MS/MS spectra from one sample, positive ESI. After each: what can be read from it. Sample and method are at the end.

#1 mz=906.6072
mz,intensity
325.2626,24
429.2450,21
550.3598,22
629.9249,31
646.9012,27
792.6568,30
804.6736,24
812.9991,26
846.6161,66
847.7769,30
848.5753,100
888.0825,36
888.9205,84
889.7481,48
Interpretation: Best ion formula, uncertain: C47H89NO13P+. Another ion of the same compound would help confirm this. Much of the strong signal is not assigned to this ion. Elutes at 51.7 min.

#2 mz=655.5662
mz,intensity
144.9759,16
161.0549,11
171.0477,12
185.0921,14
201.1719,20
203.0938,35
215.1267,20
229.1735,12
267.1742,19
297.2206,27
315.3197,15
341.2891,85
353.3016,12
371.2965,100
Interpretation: Ion formula C43H75O4+; adduct and structure open. This scan alone may not settle the call. Much of the strong signal is not assigned to this ion. Elutes at 51.8 min.

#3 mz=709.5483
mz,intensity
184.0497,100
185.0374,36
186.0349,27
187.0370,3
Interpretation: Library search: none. Tentative formulas, best first: C37H78N2O8P+ (85% of fragment height). Elutes at 53.3 min.

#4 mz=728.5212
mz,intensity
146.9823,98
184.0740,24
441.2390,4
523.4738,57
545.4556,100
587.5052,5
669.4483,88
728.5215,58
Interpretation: Likely formula C38H76NO8P ([M+Na]+, ion C38H76NNaO8P+). Likely class: Glycerophospholipids. Confidence 0.90. Elutes at 52.8 min.
Assigned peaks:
- m/z 146.9823 C2H5NaO4P+
- m/z 523.4738 C33H63O4+
- m/z 669.4483 C35H67NaO8P+ loss of C3H9N
- m/z 728.5215 precursor

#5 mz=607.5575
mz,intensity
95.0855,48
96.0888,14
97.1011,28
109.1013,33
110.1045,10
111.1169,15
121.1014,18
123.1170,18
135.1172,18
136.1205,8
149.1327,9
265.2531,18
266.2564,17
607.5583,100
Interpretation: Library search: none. Tentative formulas, best first: C41H71N2O+ (67% of fragment height). By mass alone: 149.1327 C11H17+, 135.1172 C10H15+, 123.1170 C9H15+, 121.1014 C9H13+, 111.1169 C8H15+, 109.1013 C8H13+, 97.1011 C7H13+, 95.0855 C7H11+. Elutes at 52.1 min.

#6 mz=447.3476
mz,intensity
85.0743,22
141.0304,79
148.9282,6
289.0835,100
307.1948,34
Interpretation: Best ion formula, uncertain: C28H47O4+. Much of the strong signal is not assigned to this ion. Elutes at 54.7 min.

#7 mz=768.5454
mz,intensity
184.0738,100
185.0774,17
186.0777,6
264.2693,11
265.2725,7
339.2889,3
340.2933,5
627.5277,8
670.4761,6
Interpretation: Best ion formula, uncertain: C43H77NO8P+. The selected precursor is its M+2 isotope peak. Confidence 0.58. Elutes at 54.2 min.

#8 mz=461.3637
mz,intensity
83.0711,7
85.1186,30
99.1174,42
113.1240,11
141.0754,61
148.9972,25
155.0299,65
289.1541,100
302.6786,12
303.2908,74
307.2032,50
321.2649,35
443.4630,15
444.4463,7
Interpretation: Ion formula C29H49O4+; adduct and structure open. This scan alone may not settle the call. Much of the strong signal is not assigned to this ion. Elutes at 51.1 min.

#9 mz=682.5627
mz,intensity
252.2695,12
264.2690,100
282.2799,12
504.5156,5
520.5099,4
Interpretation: Tentatively the lipid HexCer 34:1;O2 (C40H77NO8, [M+H-H2O]+). Confidence 0.53. Elutes at 52.2 min.
Assigned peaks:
- m/z 252.2695 C17H34N+
- m/z 264.2690 C18H34N+
- m/z 282.2799 C18H36NO+
- m/z 504.5156 C34H66NO+

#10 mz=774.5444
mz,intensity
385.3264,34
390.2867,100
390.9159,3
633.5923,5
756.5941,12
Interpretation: Ion formula C45H77NO7P+; adduct and structure open. This scan alone may not settle the call. Elutes at 55.2 min.

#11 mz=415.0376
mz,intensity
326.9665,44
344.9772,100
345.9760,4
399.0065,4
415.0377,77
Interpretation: Likely inorganic or metal-containing ion. Confidence 0.80. Elutes at 55.3 min.

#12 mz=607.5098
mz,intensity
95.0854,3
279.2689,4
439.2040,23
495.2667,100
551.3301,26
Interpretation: Best ion formula, uncertain: C41H67O3+. Another ion of the same compound would help confirm this. Much of the strong signal is not assigned to this ion. Elutes at 55.0 min.

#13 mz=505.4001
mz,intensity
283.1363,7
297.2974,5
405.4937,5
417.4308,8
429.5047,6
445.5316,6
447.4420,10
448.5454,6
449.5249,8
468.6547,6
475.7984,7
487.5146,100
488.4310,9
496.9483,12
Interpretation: Best ion formula, uncertain: C30H53N2O4+. This scan alone may not settle the call. Much of the strong signal is not assigned to this ion. Elutes at 51.7 min.

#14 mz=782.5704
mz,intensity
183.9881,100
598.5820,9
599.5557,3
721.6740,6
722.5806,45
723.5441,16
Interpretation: Best ion formula, uncertain: C44H81NO8P+. This scan alone may not settle the call. Elutes at 54.7 min.

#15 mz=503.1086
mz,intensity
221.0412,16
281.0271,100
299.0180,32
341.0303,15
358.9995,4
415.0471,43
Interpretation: Likely siloxane background ion. This scan alone may not settle the call. Confidence 0.93. Elutes at 55.3 min.

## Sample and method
Source: Homo sapiens
MS platform: LTQ Orbitrap Velos
Study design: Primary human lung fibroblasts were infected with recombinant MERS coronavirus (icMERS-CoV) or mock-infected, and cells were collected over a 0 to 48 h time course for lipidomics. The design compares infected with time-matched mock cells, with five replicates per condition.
Sample: method: lipidomics LC-MS/MS, positive mode, HSS T3, LTQ Orbitrap Velos; treatment: icMERS-CoV infection; material: primary lung fibroblasts; time: 48 h
Project: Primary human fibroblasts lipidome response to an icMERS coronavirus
